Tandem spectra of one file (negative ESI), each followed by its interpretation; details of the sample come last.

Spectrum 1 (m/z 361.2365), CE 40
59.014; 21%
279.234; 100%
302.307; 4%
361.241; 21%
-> Ion formula probably C22H33O4-. Observed at 886 s.
Peak assignments: 361.241 C22H33O4- (precursor); 279.234 C18H31O2- (loss of C4H2O2); 59.014 C2H3O2-

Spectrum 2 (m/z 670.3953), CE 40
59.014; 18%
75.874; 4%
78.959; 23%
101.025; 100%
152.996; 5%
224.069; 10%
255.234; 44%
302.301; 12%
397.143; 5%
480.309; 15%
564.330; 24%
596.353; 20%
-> Ion formula probably C31H61NO12P-. This ion alone may not settle the call. Observed at 887 s.
Peak assignments: 255.234 C16H31O2-; 224.069 C7H15NO5P-; 152.996 C3H6O5P-; 101.025 C4H5O3-; 78.959 O3P-; 59.014 C2H3O2-

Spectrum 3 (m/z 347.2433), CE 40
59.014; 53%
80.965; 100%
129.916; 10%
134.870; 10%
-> Ion formula probably C18H35O6-. This scan alone may not settle the call. Much of the strong signal is not assigned to this ion. Observed at 887 s.

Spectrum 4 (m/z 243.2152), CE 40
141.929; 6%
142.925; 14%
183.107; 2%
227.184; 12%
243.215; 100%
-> Ion formula probably C15H29O2-. What was isolated is the M+2 isotope of that ion. Observed at 887 s.

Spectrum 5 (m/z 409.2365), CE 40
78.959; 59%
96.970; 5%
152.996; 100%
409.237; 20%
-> Likely the lipid LPA 16:0 (C19H39O7P, [M-H]-). Observed at 888 s.
Peak assignments: 409.237 C19H38O7P- (precursor); 152.996 C3H6O5P-; 96.970 H2O4P-; 78.959 O3P-

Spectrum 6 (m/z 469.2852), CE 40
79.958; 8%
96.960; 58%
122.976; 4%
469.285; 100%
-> Tentatively CCCCCCCCCCCCCCOCCOCCOCCOCCOS(=O)(=O)O or a related isomer (C22H46O8S, [M-H]-). Likely class: Organic sulfuric acids and derivatives. Observed at 888 s.
Ranked candidates for C22H46O8S [M-H]-: CCCCCCCCCCCCCCOCCOCCOCCOCCOS(=O)(=O)O (0.51); other (0.49)
Peak assignments: 469.285 C22H45O8S- (precursor); 122.976 C2H3O4S-; 96.960 HO4S-

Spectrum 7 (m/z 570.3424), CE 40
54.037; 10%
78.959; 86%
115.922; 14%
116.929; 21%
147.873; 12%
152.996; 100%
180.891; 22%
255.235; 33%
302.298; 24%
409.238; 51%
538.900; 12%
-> Tentative formulas, best first: C26H53NO10P-, score 0.89. Assuming C26H53NO10P-: assigned ions: 409.238 C19H38O7P-, 152.996 C3H6O5P-, 78.959 O3P-. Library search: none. Observed at 888 s.

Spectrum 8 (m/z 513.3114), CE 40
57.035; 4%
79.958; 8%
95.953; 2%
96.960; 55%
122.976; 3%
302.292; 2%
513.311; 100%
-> Tentatively CCCCCCCCCCCCCCOCCOCCOCCOCCOCCOS(=O)(=O)O or a related isomer (C24H50O9S, [M-H]-). Observed at 889 s.
Ranked candidates for C24H50O9S [M-H]-: CCCCCCCCCCCCCCOCCOCCOCCOCCOCCOS(=O)(=O)O (0.26); CCCCCCCCCCCCOCC(C)OCC(C)OCCOCCOCCOS(=O)(=O)O (in silico) (0.04); other (0.70)
Peak assignments: 513.311 C24H49O9S- (precursor); 122.976 C2H3O4S-; 96.960 HO4S-; 57.035 C3H5O-

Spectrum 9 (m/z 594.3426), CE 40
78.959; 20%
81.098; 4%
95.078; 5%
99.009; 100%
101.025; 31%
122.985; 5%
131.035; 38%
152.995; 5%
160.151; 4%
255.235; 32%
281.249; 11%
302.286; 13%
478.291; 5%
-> Likely the lipid PC 20:1;O2 (C28H54NO10P, [M-H]-). Observed at 889 s.
Peak assignments: 302.286 C21H36N-; 281.249 C18H33O2-; 255.235 C16H31O2-; 131.035 C5H7O4-; 122.985 C2H4O4P-; 101.025 C4H5O3-; 99.009 C4H3O3-; 78.959 O3P-

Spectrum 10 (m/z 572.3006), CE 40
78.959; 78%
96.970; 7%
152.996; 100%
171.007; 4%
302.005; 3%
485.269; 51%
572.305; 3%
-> A weak lead: LPS 22:4, C28H48NO9P, [M-H]-. Observed at 889 s.
Peak assignments: 572.305 C28H47NO9P- (precursor); 485.269 C25H42O7P- (loss of C3H5NO2); 152.996 C3H6O5P-; 96.970 H2O4P-; 78.959 O3P-

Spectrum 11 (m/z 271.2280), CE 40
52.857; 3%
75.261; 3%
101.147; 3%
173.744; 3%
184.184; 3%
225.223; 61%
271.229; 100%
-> The ion is C16H31O3-. This scan alone may not settle the call. Observed at 889 s.
Peak assignments: 271.229 C16H31O3- (precursor); 225.223 C15H29O- (loss of CH2O2)

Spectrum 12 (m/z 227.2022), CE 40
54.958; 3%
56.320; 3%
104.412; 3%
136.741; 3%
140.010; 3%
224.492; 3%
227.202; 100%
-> Ion formula probably C14H27O2-. This scan alone may not settle the call. Observed at 889 s.

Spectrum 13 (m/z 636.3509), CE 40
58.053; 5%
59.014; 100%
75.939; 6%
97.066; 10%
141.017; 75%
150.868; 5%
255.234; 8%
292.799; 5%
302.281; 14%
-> No confident formula. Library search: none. Observed at 889 s.

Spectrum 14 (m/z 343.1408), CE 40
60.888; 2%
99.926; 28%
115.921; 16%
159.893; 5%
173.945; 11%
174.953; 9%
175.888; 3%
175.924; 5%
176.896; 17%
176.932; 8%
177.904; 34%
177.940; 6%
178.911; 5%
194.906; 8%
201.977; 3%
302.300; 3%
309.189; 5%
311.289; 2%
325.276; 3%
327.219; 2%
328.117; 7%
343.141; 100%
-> Likely metal adduct ion. Observed at 890 s.

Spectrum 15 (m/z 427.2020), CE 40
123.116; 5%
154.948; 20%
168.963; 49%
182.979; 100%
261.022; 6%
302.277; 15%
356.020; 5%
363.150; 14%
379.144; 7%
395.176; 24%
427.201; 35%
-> Precursor loses CH4O to 395.176. Tentative formulas, best first: C18H35O9S-, score 0.24. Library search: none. Observed at 890 s.

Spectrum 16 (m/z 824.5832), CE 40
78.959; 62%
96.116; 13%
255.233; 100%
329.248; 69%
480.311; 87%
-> Likely formula C45H82NO7P ([M+HCOO]-, ion C46H83NO9P-). Likely class: Glycerophospholipids. Observed at 890 s.
Peak assignments: 480.311 C23H47NO7P-; 255.233 C16H31O2-; 78.959 O3P-

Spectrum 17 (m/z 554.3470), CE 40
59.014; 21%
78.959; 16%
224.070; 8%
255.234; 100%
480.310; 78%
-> Likely the lipid LPC 16:0 (C24H50NO7P, [M+CH3COO]-). Observed at 890 s.
Peak assignments: 480.310 C23H47NO7P- (loss of C3H6O2); 255.234 C16H31O2-; 224.070 C7H15NO5P-; 78.959 O3P-; 59.014 C2H3O2-

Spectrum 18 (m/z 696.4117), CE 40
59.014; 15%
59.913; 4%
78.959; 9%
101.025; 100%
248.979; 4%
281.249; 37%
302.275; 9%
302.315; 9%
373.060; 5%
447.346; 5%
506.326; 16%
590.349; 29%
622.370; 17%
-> Ion formula probably C33H63NO12P-. This ion alone may not settle the call. Observed at 891 s.
Peak assignments: 590.349 C29H53NO9P-; 506.326 C25H49NO7P-; 281.249 C18H33O2-; 101.025 C4H5O3-; 78.959 O3P-; 59.014 C2H3O2-

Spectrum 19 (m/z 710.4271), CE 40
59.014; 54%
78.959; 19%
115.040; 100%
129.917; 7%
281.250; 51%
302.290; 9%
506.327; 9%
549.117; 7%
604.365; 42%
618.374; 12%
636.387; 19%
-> Ion formula probably C34H65NO12P-. Observed at 891 s.
Peak assignments: 604.365 C30H55NO9P-; 506.327 C25H49NO7P-; 281.250 C18H33O2-; 115.040 C5H7O3-; 78.959 O3P-; 59.014 C2H3O2-

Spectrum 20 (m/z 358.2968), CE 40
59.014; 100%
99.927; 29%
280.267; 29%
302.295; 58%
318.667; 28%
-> The ion is C20H40NO4-. Observed at 891 s.

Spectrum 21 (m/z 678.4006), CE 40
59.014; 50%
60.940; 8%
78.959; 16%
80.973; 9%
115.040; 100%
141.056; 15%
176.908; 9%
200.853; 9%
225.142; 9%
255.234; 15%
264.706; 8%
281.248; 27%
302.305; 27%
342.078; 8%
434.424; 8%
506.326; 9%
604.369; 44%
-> Ion formula probably C33H61NO11P-. Observed at 892 s.
Peak assignments: 506.326 C25H49NO7P-; 255.234 C16H31O2-; 141.056 C7H9O3-; 115.040 C5H7O3-; 78.959 O3P-; 59.014 C2H3O2-

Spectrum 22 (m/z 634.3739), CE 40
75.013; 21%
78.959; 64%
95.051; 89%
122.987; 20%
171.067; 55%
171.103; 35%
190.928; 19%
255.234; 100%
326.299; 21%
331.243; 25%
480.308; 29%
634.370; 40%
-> Ion formula probably C31H57NO10P-. This ion alone may not settle the call. Observed at 892 s.
Peak assignments: 634.370 C31H57NO10P- (precursor); 331.243 C18H36O3P-; 255.234 C16H31O2-; 171.103 C9H15O3-; 171.067 C8H11O4-; 95.051 C6H7O-; 78.959 O3P-

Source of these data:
Organism: Mus musculus
Instrument: Thermo Q Exactive HF hybrid Orbitrap
Sample metadata: genotype: wild type; material: anterior cingulate cortex; strain: FVB129 (wild-type control for FMR1); treatment: WT; chromatography: Reversed phase; Thermo Hypersil GOLD aQ (100 x 2.1mm,1.9um)
Dataset: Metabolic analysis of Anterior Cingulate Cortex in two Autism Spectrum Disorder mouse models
